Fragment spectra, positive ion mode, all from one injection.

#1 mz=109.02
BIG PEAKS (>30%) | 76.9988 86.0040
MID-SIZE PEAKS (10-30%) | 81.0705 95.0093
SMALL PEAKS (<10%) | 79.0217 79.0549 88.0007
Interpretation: No formula scored well. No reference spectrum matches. Eluted at 252 s.

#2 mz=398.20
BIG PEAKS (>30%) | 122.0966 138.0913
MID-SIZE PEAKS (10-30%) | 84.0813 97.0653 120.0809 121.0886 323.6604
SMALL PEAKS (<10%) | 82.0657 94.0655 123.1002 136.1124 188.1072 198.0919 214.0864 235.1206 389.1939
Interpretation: Fragments with one fitting formula: 138.0913 C8H12NO+, 136.1124 C9H14N+, 122.0966 C8H12N+, 120.0809 C8H10N+, 97.0653 C6H9O+, 94.0655 C6H8N+, 84.0813 C5H10N+. Often a marker: 120.0809 (phenylalanine immonium), 84.0813 (lysine or pipecolate immonium); isomers are possible. No formula scored well. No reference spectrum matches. Eluted at 252 s.

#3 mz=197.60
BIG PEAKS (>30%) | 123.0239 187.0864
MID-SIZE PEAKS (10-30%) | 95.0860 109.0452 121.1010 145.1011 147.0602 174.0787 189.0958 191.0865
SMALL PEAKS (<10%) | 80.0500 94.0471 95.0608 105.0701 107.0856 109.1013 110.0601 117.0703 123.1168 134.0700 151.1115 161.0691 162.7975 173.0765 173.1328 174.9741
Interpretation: No formula scored well. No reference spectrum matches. Eluted at 253 s.

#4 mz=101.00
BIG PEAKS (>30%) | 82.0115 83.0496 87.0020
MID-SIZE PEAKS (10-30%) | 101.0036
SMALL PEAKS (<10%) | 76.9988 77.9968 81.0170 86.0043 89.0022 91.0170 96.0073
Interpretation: No formula scored well. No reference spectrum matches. Eluted at 253 s.

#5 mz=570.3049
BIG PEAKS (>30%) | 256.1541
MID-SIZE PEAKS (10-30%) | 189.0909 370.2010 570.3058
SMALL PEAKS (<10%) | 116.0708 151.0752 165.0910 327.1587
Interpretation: No formula scored well. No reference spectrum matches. Eluted at 255 s.

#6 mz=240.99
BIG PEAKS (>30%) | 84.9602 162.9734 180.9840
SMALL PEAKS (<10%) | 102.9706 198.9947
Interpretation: Reads as inorganic or metal-containing ion. (p = 0.80). Eluted at 256 s.

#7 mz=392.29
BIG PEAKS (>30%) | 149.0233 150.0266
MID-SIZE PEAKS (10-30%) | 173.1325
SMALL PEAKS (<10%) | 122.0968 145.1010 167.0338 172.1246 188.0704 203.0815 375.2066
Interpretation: Fragments with one fitting formula: 173.1325 C13H17+, 145.1010 C11H13+, 122.0968 C8H12N+. No formula scored well. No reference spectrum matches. Eluted at 257 s.

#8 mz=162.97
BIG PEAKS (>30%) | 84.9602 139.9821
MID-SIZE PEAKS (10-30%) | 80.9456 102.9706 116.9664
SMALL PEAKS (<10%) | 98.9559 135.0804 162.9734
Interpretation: Reads as inorganic or metal-containing ion. (p = 0.80). Eluted at 257 s.

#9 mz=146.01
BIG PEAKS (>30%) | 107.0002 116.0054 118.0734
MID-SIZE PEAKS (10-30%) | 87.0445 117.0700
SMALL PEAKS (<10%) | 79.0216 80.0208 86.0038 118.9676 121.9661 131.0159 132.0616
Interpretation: No formula scored well. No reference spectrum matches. Eluted at 258 s.

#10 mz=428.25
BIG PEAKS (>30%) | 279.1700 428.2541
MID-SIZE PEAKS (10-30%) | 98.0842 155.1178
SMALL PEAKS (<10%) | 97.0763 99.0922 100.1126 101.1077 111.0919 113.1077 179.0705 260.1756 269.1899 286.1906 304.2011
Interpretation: Fragments with one fitting formula: 155.1178 C8H15N2O+, 113.1077 C6H13N2+, 111.0919 C6H11N2+, 101.1077 C5H13N2+, 100.1126 C6H14N+, 97.0763 C5H9N2+. No formula scored well. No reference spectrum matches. Eluted at 262 s.

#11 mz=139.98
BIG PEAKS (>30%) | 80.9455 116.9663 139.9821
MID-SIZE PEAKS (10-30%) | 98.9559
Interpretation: Reads as inorganic or metal-containing ion. (p = 0.80). Eluted at 264 s.

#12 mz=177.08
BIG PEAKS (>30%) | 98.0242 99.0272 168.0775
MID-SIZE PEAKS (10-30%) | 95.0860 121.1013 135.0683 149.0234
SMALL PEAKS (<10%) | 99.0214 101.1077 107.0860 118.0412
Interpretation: Fragments with one fitting formula: 98.0242 C4H4NO2+, 95.0860 C7H11+. No formula scored well. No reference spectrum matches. Eluted at 265 s.

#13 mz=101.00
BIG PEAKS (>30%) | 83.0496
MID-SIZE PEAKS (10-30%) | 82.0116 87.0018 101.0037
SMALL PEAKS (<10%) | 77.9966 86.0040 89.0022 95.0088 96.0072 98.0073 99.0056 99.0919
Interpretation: No formula scored well. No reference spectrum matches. Eluted at 265 s.

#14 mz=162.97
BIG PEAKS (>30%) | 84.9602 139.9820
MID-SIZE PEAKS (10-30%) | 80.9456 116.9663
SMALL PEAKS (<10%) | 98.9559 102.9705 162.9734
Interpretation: Reads as inorganic or metal-containing ion. (p = 0.80). Eluted at 266 s.

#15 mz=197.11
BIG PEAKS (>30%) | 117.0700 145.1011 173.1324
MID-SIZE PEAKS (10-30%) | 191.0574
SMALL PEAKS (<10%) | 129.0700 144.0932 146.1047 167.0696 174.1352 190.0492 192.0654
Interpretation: No formula scored well. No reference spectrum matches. Eluted at 267 s.

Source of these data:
Acquired on: Q Exactive
Study design: A mixture of 137 standard compounds at equimolar concentration was serially diluted tenfold from 10 uM to 100 pM to build a calibration curve. Each dilution series was injected three times on different days under identical conditions.
Preparation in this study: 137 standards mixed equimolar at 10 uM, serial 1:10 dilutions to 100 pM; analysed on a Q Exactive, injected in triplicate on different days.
This injection: run type: standard; dose: 10 uM; method: Q Exactive; material: mixture of 137 standard compounds
Data set: 137 Standarts QE No Background
Tags: Calibration Curve, 137 Standards
Repository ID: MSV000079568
